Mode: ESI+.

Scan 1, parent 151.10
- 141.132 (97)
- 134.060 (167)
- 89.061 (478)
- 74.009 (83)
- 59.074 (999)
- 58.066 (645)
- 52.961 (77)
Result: No annotation. Eluted at 6.1 min.

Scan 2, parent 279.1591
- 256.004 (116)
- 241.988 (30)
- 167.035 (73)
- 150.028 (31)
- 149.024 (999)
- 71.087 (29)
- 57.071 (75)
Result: Unknown. Eluted at 6.2 min.

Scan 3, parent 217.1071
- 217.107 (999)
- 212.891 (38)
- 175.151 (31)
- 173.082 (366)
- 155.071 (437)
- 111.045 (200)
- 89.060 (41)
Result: Small ions: 173.082 C8H13O4+, 155.071 C8H11O3+, 111.045 C6H7O2+, 89.060 C4H9O2+. Eluted at 6.2 min.

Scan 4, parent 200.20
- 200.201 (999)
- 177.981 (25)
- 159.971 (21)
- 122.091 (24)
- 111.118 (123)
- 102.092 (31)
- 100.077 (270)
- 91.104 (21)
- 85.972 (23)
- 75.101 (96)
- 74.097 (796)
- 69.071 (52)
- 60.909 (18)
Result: Small ions: 111.118 C8H15+, 100.077 C5H10NO+. Eluted at 6.5 min.

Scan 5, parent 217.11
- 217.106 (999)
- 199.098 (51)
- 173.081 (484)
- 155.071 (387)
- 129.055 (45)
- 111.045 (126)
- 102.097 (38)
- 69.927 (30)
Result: No annotation. Eluted at 6.6 min.

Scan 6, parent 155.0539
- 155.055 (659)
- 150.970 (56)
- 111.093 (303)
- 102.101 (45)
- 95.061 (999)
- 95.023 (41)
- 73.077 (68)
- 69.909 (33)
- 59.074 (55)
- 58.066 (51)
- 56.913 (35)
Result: Small ions: 95.061 C5H7N2+. Eluted at 6.7 min.

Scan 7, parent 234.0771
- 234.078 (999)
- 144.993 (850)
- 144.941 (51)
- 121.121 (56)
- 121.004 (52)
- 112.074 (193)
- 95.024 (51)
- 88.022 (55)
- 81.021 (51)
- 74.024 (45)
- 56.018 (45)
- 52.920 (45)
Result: Small ions: 95.024 C4H3N2O+, 74.024 C2H4NO2+. Eluted at 7.0 min.

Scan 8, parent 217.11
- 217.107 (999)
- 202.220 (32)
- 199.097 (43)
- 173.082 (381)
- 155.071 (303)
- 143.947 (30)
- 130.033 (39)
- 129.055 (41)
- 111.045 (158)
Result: Unassigned. Eluted at 7.0 min.

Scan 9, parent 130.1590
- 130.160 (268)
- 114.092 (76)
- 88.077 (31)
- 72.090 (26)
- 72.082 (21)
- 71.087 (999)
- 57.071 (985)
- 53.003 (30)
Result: No annotation. Eluted at 7.1 min.

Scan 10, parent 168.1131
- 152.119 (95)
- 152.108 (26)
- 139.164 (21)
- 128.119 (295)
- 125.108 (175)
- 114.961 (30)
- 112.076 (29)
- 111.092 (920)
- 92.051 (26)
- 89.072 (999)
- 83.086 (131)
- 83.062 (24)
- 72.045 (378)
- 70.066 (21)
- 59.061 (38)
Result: Small ions: 152.119 C8H14N3+, 128.119 C6H14N3+, 125.108 C7H13N2+, 111.092 C6H11N2+, 83.086 C6H11+. Eluted at 7.4 min.

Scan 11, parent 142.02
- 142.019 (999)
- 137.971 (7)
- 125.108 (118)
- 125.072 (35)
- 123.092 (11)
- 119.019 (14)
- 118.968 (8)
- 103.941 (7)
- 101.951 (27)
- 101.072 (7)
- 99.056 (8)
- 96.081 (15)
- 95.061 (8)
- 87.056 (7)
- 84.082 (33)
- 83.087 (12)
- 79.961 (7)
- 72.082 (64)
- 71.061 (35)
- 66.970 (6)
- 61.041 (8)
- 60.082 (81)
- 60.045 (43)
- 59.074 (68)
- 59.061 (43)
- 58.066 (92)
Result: Unknown. Eluted at 7.5 min.

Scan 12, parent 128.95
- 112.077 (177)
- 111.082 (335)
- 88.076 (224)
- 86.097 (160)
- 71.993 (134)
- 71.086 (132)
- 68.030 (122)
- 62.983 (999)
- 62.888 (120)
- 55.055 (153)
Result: No confident match or formula. Eluted at 8.2 min.

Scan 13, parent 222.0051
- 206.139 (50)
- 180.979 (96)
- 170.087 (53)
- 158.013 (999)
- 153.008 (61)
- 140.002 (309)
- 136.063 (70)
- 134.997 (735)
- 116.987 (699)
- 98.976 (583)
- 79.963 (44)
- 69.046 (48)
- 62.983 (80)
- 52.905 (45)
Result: Likely calcium adduct ion: CaC6H9NO4Na+. (p = 0.94). Eluted at 8.2 min.

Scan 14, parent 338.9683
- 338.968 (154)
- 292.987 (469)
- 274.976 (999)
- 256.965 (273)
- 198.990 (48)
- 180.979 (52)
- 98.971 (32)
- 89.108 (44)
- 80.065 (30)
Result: Reads as inorganic or metal-containing ion. (p = 0.80). Eluted at 9.1 min.

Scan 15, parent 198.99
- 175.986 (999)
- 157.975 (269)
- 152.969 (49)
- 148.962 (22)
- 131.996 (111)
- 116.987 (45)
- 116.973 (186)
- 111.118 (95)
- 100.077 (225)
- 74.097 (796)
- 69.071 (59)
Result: Not annotated. Eluted at 9.2 min.

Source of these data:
Organism or sample type: Mesorhizobium_sp
MS platform: Q Exactive
Study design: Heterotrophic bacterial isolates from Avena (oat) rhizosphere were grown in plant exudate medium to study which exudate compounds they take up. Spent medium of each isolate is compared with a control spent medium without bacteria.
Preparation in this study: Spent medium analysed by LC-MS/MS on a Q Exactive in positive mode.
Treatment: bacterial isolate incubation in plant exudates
Material: spent medium
Strain: URHA0056
Method: Q Exactive, positive mode, LC-MS/MS
Title: Avena isolates exudates uptake
